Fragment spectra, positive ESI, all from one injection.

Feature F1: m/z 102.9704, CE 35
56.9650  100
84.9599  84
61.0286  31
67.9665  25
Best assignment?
Reads as inorganic or metal-containing ion. This scan alone may not settle the call. Retention 3.1 min.

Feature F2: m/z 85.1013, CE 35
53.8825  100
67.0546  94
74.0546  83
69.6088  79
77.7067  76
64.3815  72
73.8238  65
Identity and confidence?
Ion formula probably C6H13+. This scan alone may not settle the call. Much of the strong signal is not assigned to this ion. The spectrum may be mixed. Retention 3.1 min.

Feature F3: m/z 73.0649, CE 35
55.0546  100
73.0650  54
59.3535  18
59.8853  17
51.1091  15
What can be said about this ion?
Composition C4H9O+; not identified further. This scan alone may not settle the call. Retention 3.2 min.
Possible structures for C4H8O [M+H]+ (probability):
2-methylpropanal, CC(C)C=O: 13%
Butanone, CCC(C)=O: 6%
Butanal, CCCC=O: 3%
other: 78%
Peak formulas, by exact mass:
73.0650 C4H9O+ (precursor)
55.0546 C4H7+ (H2O lost)

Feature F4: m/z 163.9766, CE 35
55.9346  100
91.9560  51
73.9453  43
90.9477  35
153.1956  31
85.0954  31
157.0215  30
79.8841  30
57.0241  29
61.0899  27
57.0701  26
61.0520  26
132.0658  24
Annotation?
Reads as inorganic or metal-containing ion. This scan alone may not settle the call. Retention 3.2 min.

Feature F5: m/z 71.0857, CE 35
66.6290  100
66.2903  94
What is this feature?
Composition C5H11+; not identified further. Possibly formed in the source. Much of the strong signal is not assigned to this ion. Retention 3.2 min.

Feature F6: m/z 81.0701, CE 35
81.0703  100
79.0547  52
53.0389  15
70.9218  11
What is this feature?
Ion formula probably C6H9+. Retention 3.2 min.

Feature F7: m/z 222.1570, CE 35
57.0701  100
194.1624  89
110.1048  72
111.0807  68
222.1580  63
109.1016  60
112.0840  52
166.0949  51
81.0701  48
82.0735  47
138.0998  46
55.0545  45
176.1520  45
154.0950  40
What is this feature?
Composition C14H21O2+; not identified further. The selected precursor is its M+1 isotope peak. Retention 3.2 min.

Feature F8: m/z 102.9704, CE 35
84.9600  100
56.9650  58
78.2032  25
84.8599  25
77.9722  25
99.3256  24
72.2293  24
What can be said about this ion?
Reads as inorganic or metal-containing ion. This scan alone may not settle the call. Retention 3.2 min.

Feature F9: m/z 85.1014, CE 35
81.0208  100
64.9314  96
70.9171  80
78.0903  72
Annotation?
Ion formula probably C6H13+. Much of the strong signal is not assigned to this ion. The spectrum may be mixed. Retention 3.2 min.

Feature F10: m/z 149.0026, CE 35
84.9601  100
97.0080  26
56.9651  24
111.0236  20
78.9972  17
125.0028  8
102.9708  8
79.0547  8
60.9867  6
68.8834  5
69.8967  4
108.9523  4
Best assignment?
Probably not a sample metabolite as such: calcium adduct ion, CaC5H5N2O+. The spectrum may be mixed. Retention 3.2 min.

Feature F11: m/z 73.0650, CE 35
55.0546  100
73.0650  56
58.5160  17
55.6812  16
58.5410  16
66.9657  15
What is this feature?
Likely formula C4H8O ([M+H]+, ion C4H9O+). Likely class: Organooxygen compounds. Retention 3.2 min.
Possible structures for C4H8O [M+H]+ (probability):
2-methylpropanal, CC(C)C=O: 15%
Butanone, CCC(C)=O: 15%
Butanal, CCCC=O: 15%
other: 55%
Peak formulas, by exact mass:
73.0650 C4H9O+ (precursor)
55.0546 C4H7+ (H2O lost)

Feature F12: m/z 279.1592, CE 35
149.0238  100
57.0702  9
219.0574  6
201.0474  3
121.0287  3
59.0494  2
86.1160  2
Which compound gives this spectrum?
[M+H]+ of C16H22O4; probably Dibutyl phthalate, CCCCOC(=O)c1ccccc1C(=O)OCCCC or a near isomer. Likely class: Benzene and substituted derivatives. Retention 3.3 min.
Possible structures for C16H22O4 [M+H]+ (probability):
Dibutyl phthalate, CCCCOC(=O)c1ccccc1C(=O)OCCCC: 82%
Diisobutyl phthalate, CC(C)COC(=O)c1ccccc1C(=O)OCC(C)C: 6%
other: 12%
Peak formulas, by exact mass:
149.0238 C8H5O3+
57.0702 C4H9+

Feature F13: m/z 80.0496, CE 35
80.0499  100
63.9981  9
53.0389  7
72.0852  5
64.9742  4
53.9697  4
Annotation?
Ion formula probably C5H6N+. Retention 3.3 min.

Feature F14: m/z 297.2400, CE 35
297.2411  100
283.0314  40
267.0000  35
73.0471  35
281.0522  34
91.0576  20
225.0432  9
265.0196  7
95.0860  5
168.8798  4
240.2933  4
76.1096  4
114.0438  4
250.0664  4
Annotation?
Composition C16H34NaO3+; not identified further. This ion alone may not settle the call. Much of the strong signal is not assigned to this ion. The spectrum may be mixed. Retention 3.3 min.

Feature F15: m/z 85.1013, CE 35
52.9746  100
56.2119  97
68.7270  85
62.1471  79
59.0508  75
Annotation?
Composition C6H13+; not identified further. Possibly formed in the source. Much of the strong signal is not assigned to this ion. The spectrum may be mixed. Retention 3.3 min.

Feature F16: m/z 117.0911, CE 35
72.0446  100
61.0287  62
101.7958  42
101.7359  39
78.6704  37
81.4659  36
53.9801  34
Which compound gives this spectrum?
Likely formula C6H12O2 ([M+H]+, ion C6H13O2+). Much of the strong signal is not assigned to this ion. The spectrum may be mixed. Retention 3.3 min.

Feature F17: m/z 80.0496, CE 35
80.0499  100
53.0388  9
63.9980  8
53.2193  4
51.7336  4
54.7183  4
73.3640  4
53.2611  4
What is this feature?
Ion formula probably C5H6N+. Retention 3.3 min.

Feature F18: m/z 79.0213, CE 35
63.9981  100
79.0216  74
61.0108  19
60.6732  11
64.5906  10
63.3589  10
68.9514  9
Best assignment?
[M+H]+ of C2H6OS; probably Dimethyl sulfoxide, C[S+](C)[O-] or a near isomer. Likely class: Sulfoxides. Retention 3.4 min.
Possible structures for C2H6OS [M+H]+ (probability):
Dimethyl sulfoxide, C[S+](C)[O-]: 40%
2-Mercaptoethanol, OCCS: 11%
CC[SH]=O: 3%
other: 46%
Peak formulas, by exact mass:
79.0216 C2H7OS+ (precursor)
61.0108 C2H5S+ (H2O lost)

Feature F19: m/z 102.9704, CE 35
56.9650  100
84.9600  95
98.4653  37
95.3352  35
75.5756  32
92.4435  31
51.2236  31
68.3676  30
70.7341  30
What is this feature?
Reads as inorganic or metal-containing ion. Retention 3.4 min.

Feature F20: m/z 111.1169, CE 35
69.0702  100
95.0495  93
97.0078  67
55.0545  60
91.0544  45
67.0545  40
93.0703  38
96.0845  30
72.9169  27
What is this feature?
Composition C8H15+; not identified further. Retention 3.4 min.

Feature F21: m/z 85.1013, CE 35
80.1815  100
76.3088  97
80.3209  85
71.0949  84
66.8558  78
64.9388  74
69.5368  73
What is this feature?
Ion formula probably C6H13+. This scan alone may not settle the call. Much of the strong signal is not assigned to this ion. The spectrum may be mixed. Retention 3.4 min.

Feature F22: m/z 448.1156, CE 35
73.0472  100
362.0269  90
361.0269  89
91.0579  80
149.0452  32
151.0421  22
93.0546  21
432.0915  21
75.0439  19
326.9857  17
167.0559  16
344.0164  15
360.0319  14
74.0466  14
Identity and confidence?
Reads as metal adduct ion. Retention 3.4 min.

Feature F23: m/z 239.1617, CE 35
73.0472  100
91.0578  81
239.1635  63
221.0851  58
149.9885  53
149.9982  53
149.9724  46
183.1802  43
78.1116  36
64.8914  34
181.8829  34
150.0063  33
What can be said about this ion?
Reads as siloxane background ion. The spectrum may be mixed. Retention 3.4 min.

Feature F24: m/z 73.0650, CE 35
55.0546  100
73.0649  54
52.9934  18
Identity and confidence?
Composition C4H9O+; not identified further. This scan alone may not settle the call. Retention 3.4 min.
Possible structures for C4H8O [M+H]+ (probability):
2-methylpropanal, CC(C)C=O: 13%
Butanone, CCC(C)=O: 7%
Butanal, CCCC=O: 3%
other: 77%
Peak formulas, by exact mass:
73.0649 C4H9O+ (precursor)
55.0546 C4H7+ (H2O lost)

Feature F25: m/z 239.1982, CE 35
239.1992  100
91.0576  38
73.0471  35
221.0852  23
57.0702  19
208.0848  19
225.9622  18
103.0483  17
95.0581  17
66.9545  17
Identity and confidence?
Reads as siloxane background ion. This scan alone may not settle the call. Retention 3.4 min.

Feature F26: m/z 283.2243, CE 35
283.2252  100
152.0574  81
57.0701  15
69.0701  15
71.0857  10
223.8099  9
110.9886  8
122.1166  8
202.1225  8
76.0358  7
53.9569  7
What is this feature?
Composition C15H32NaO3+; not identified further. This ion alone may not settle the call. Retention 3.5 min.

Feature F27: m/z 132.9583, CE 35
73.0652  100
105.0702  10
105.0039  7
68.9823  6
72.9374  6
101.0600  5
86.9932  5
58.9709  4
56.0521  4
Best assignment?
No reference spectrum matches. No formula scored well. The spectrum may be mixed. Retention 3.5 min.

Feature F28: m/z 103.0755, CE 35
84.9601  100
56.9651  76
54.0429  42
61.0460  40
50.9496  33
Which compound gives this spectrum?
Likely formula C5H10O2 ([M+H]+, ion C5H11O2+). Much of the strong signal is not assigned to this ion. The spectrum may be mixed. Retention 3.5 min.

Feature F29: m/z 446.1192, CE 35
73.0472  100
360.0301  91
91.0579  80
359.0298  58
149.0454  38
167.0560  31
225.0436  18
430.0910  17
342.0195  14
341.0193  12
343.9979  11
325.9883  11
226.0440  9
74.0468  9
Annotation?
Reads as siloxane background ion. Retention 3.5 min.

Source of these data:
Sample origin: Vibrio cholerae
Acquired on: Thermo Fusion Orbitrap
Material: bacterial cells
Strain: N16961 background
Method: rp pos
Run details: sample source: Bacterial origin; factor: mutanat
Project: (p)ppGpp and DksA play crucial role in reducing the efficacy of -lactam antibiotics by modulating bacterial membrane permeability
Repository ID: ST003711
